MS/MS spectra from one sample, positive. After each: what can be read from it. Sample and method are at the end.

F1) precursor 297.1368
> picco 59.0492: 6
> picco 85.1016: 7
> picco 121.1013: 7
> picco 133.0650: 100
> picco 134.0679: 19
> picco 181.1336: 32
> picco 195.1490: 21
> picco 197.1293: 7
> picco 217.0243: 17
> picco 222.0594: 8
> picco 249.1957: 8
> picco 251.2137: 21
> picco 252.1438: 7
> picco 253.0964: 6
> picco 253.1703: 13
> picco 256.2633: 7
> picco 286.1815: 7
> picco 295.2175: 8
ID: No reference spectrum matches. Formula: undetermined. Fragments with one fitting formula: 121.1013 C9H13+, 85.1016 C6H13+, 59.0492 C3H7O+. tR 1876 s.

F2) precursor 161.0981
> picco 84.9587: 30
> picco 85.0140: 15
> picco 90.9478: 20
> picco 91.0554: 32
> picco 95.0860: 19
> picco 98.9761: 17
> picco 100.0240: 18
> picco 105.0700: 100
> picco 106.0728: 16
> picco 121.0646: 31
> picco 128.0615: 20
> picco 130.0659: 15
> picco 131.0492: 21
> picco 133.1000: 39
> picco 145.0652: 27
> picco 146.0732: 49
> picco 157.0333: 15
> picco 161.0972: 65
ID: Ion formula probably C11H13O+. tR 1878 s.

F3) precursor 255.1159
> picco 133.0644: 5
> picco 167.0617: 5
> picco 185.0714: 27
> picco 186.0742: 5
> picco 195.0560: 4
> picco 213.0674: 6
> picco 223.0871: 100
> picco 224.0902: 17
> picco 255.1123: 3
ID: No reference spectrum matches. Formula candidates: C15H15N2O2+ (score 0.43, explains 54%). Mass differences fit CH4O to 223.0871. tR 1880 s.

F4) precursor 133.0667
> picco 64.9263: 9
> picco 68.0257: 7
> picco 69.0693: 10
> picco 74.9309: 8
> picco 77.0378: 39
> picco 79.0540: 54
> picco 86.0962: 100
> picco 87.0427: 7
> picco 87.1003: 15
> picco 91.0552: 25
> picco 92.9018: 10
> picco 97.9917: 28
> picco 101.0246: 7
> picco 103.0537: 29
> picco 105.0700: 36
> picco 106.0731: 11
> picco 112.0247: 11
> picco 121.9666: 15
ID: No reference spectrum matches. Formula: undetermined. Mass differences fit CO to 105.0700, CH2O to 103.0537, C2H2O to 91.0552. Fragments with one fitting formula: 105.0700 C8H9+, 86.0962 C5H12N+. tR 1881 s.

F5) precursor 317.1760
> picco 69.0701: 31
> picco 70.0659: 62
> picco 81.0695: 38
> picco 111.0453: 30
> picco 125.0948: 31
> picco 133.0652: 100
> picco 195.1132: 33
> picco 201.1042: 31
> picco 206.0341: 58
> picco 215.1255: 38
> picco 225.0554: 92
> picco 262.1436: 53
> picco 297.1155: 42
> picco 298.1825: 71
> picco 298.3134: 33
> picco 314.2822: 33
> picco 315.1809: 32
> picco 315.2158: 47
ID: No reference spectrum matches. Formula: undetermined. Fragments with one fitting formula: 81.0695 C6H9+, 69.0701 C5H9+. tR 1881 s.

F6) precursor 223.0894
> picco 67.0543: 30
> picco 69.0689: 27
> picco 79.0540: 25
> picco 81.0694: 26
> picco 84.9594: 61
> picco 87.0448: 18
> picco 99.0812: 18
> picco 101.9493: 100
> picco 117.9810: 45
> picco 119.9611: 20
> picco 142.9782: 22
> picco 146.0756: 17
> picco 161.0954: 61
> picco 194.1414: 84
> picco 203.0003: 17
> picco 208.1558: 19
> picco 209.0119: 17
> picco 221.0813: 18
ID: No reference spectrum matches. Formula: undetermined. Fragments with one fitting formula: 81.0694 C6H9+, 79.0540 C6H7+, 67.0543 C5H7+. tR 1884 s.

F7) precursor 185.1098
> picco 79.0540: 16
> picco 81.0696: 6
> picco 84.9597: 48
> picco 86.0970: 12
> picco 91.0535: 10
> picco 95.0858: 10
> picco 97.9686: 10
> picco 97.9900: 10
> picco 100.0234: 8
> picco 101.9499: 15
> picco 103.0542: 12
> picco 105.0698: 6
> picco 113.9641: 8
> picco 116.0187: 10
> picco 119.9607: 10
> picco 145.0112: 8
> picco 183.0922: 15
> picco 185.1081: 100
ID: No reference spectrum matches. Formula: undetermined. Fragments with one fitting formula: 95.0858 C7H11+, 86.0970 C5H12N+, 81.0696 C6H9+, 79.0540 C6H7+. tR 1886 s.

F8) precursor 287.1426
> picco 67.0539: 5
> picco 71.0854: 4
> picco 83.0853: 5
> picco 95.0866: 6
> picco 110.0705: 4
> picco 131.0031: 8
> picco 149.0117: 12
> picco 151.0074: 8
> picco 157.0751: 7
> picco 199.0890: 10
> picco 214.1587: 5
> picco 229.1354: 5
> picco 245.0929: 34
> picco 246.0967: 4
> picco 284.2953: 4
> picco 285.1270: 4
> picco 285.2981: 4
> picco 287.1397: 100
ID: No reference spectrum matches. Formula: undetermined. Mass differences fit C3H6 to 245.0929. Fragments with one fitting formula: 83.0853 C6H11+, 71.0854 C5H11+, 67.0539 C5H7+. tR 1886 s.

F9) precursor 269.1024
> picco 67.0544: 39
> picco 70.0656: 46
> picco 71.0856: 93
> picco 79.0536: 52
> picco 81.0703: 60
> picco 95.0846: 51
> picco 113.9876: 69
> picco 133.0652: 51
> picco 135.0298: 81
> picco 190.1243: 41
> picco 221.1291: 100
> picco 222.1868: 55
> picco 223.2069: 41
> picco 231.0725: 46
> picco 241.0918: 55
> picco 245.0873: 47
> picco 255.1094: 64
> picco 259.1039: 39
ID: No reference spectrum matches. Formula: undetermined. Fragments with one fitting formula: 81.0703 C6H9+, 71.0856 C5H11+, 70.0656 C4H8N+, 67.0544 C5H7+. tR 1887 s.

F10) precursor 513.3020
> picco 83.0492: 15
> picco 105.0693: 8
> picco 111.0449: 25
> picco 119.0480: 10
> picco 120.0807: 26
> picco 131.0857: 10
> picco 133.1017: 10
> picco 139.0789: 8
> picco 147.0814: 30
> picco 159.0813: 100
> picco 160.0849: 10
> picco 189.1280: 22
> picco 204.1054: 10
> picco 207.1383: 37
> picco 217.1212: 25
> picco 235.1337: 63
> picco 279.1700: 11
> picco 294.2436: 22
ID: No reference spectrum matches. Formula: undetermined. Fragments with one fitting formula: 133.1017 C10H13+, 131.0857 C10H11+, 120.0807 C8H10N+, 83.0492 C5H7O+. tR 1888 s.

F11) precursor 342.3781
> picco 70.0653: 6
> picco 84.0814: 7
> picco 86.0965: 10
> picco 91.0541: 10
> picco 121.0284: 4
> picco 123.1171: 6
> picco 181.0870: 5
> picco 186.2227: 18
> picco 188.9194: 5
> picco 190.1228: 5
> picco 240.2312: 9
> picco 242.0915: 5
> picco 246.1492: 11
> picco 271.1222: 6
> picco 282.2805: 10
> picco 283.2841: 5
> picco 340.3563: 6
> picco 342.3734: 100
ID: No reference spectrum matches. Formula: undetermined. Fragments with one fitting formula: 123.1171 C9H15+, 91.0541 C7H7+, 86.0965 C5H12N+, 84.0814 C5H10N+, 70.0653 C4H8N+. tR 1889 s.

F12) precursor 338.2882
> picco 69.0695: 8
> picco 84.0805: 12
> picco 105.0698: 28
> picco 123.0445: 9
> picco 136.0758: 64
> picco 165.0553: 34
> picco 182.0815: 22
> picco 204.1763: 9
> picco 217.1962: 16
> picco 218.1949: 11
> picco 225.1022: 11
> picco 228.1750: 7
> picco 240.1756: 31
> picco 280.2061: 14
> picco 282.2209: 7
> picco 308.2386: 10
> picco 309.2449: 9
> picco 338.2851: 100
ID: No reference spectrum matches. Formula: undetermined. Fragments with one fitting formula: 136.0758 C8H10NO+, 123.0445 C7H7O2+, 105.0698 C8H9+, 84.0805 C5H10N+, 69.0695 C5H9+. tR 1893 s.

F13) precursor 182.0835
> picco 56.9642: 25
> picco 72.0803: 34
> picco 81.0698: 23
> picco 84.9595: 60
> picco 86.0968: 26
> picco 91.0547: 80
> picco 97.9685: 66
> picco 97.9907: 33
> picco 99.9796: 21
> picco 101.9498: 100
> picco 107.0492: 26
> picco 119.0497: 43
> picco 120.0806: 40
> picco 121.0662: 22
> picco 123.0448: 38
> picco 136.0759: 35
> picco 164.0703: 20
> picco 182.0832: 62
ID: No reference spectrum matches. Formula: undetermined. Mass differences fit H2O to 164.0703, CH2O2 to 136.0759, C2H5NO2 to 107.0492. Fragments with one fitting formula: 123.0448 C7H7O2+, 91.0547 C7H7+, 86.0968 C5H12N+, 72.0803 C4H10N+. tR 1896 s.

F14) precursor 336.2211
> picco 71.0854: 9 "C5H11+ from *CCCCC"
> picco 81.0698: 6 "C6H9+"
> picco 85.1015: 5 "C6H13+ from *CCCCCC"
> picco 95.0853: 7 "C7H11+"
> picco 105.0699: 5 "C8H9+"
> picco 119.0492: 7 "C8H7O+"
> picco 123.0444: 9 "C7H7O2+"
> picco 136.0759: 100 "C8H10NO+ tyrosine immonium"
> picco 137.0792: 10
> picco 146.0596: 4
> picco 147.0447: 6 "C9H7O2+"
> picco 165.0550: 55 "C9H9O3+ from *C(Cc1ccc(O)cc1)C(=O)O"
> picco 166.0586: 6
> picco 182.0811: 38 "C9H12NO3+ from *NC(Cc1ccc(O)cc1)C(=O)O"
> picco 183.0848: 5
> picco 192.0656: 4
> picco 217.1953: 4
> picco 240.1753: 7 "C17H22N+ (loss of C2H8O4)"
ID: [M+H]+ of C19H29NO4, probably C10:0 N-Acyl Tyrosine, CCCCCCCCCC(=O)NC(Cc1ccc(O)cc1)C(=O)O. tR 1897 s.
Candidates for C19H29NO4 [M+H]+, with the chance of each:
- C10:0 N-Acyl Tyrosine, CCCCCCCCCC(=O)NC(Cc1ccc(O)cc1)C(=O)O, p=0.74
- other, p=0.26

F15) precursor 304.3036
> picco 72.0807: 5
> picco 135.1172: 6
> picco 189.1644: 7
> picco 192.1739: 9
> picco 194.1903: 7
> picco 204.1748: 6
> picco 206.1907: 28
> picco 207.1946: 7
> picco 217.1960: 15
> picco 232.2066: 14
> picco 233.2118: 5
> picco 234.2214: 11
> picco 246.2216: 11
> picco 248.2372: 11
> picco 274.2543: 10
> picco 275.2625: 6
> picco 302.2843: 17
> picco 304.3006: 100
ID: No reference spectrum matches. Formula candidates: C21H38N+ (score 0.59, explains 79%). Assuming C21H38N+: peaks explained: 274.2543 C19H32N+, 248.2372 C17H30N+, 246.2216 C17H28N+, 234.2214 C16H28N+, 232.2066 C16H26N+, 217.1960 C16H25+, 206.1907 C14H24N+, 204.1748 C14H22N+, 194.1903 C13H24N+, 189.1644 C14H21+, 135.1172 C10H15+, 72.0807 C4H10N+. Mass differences fit C4H8 to 248.2372. tR 1899 s.

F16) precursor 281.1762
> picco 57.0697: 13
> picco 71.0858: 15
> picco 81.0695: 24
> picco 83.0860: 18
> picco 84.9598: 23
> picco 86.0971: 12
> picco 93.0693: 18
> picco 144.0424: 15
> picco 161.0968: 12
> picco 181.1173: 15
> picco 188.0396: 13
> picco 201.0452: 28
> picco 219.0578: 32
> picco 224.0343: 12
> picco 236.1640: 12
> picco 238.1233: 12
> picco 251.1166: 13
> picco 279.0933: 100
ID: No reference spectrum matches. Formula: undetermined. Fragments with one fitting formula: 86.0971 C5H12N+, 83.0860 C6H11+, 81.0695 C6H9+, 71.0858 C5H11+, 57.0697 C4H9+. tR 1901 s.

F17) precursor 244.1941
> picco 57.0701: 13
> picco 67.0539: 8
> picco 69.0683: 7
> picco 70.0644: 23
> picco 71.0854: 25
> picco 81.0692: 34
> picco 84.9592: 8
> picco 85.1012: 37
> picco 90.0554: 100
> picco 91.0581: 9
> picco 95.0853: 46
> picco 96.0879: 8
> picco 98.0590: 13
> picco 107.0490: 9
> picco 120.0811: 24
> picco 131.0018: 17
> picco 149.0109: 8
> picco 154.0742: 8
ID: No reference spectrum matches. Formula candidates: C13H26NO3+ (score 0.38, explains 51%). tR 1901 s.

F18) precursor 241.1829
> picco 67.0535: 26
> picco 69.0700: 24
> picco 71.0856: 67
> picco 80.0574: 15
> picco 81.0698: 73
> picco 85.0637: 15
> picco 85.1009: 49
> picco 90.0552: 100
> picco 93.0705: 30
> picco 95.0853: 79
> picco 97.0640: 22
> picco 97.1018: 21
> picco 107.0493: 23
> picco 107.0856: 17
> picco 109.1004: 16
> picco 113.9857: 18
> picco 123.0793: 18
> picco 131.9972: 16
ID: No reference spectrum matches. Formula: undetermined. tR 1902 s.

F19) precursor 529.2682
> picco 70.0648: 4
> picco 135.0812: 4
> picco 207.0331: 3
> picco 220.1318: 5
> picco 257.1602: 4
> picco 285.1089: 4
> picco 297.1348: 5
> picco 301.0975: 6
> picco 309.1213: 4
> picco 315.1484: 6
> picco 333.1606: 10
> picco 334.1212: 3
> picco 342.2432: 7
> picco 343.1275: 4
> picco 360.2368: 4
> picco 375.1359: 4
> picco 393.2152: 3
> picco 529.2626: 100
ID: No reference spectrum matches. Formula: undetermined. Fragments with one fitting formula: 135.0812 C9H11O+, 70.0648 C4H8N+. tR 1903 s.

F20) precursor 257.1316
> picco 69.0696: 9 "C5H9+"
> picco 81.0704: 6 "C6H9+"
> picco 84.0097: 3
> picco 84.9590: 3
> picco 88.0755: 4 "C4H10NO+"
> picco 95.0853: 4
> picco 97.1008: 4 "C7H13+"
> picco 143.0607: 8 "C9H7N2+"
> picco 197.0835: 3
> picco 197.1073: 100 "C13H13N2+ (loss of C2H4O2)"
> picco 197.1290: 4
> picco 198.1105: 17
> picco 214.1593: 3
> picco 223.0872: 4
> picco 225.1030: 5 "C14H13N2O+ (loss of CH4O)"
> picco 257.1277: 6 "precursor"
ID: Ion formula probably C15H17N2O2+. tR 1905 s.

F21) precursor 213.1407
> picco 70.0649: 19 "C4H8N+"
> picco 84.9597: 8
> picco 86.0962: 5 "C5H12N+"
> picco 97.9922: 4
> picco 98.0603: 7
> picco 114.0914: 5
> picco 122.0838: 48 "C7H10N2+•"
> picco 123.0856: 4
> picco 140.1447: 4
> picco 154.0722: 5
> picco 184.1127: 5 "C13H14N+ (loss of CH3N)"
> picco 185.0745: 6
> picco 187.1226: 10 "C12H15N2+ (loss of C2H2)"
> picco 193.0751: 6
> picco 211.0866: 22
> picco 211.1223: 6
> picco 211.1449: 9
> picco 213.1385: 100 "precursor"
ID: Likely formula C14H16N2 ([M+H]+, ion C14H17N2+). tR 1906 s.
Candidates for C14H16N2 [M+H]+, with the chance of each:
- 6-methyl-2-(2-phenylethyl)pyridin-3-amine, Cc1ccc(N)c(CCc2ccccc2)n1, p=0.16
- 4-methyl-2-(2-phenylethyl)pyridin-3-amine, Cc1ccnc(CCc2ccccc2)c1N, p=0.03
- other, p=0.81

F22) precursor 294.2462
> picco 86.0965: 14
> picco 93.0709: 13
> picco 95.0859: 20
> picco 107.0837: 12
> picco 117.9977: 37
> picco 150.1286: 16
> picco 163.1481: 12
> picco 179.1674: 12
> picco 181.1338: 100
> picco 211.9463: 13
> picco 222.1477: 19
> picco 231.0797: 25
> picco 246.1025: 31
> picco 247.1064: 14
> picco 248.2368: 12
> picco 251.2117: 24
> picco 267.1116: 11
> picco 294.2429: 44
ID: Ion formula probably C18H32NO2+. Much of the strong signal is not assigned to this ion. tR 1908 s.

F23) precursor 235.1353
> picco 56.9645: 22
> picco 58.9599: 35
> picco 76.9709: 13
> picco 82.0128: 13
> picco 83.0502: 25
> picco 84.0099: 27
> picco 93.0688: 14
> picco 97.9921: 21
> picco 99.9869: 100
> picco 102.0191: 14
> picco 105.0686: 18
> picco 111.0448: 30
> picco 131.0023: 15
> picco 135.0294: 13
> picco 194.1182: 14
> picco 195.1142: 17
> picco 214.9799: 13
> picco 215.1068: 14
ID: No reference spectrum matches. Formula: undetermined. Fragments with one fitting formula: 111.0448 C6H7O2+. tR 1909 s.

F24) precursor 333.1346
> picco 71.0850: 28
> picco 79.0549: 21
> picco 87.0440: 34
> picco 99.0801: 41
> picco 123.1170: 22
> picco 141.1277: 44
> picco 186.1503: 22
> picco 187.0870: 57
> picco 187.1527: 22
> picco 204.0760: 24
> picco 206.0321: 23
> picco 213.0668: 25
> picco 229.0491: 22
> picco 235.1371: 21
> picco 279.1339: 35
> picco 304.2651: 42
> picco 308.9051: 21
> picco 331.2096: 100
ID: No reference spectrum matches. Formula: undetermined. Fragments with one fitting formula: 141.1277 C9H17O+, 123.1170 C9H15+, 87.0440 C4H7O2+, 79.0549 C6H7+, 71.0850 C5H11+. tR 1912 s.

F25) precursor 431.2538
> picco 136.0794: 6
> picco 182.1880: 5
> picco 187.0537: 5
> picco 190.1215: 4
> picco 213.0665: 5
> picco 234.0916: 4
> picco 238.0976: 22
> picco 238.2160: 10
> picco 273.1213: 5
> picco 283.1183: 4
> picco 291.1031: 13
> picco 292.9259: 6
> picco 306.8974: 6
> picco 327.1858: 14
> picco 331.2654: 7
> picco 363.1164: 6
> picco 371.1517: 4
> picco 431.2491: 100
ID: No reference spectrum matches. Formula: undetermined. tR 1913 s.

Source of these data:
Mass spectrometer: maXis
Study design: Paired omics dataset of Pseudomonas, Streptomyces and Nocardia strains grown in different media, with medium controls and blanks. Metabolites were profiled by LC-MS for molecular networking.
Preparation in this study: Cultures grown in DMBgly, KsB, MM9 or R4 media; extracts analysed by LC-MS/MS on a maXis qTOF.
Medium: MM9
Run type: medium control
Title: Dataset Creation from GNPS Molcular Networking - Pseudomonas, streptomycetes, and Nocardia spp.
Keywords: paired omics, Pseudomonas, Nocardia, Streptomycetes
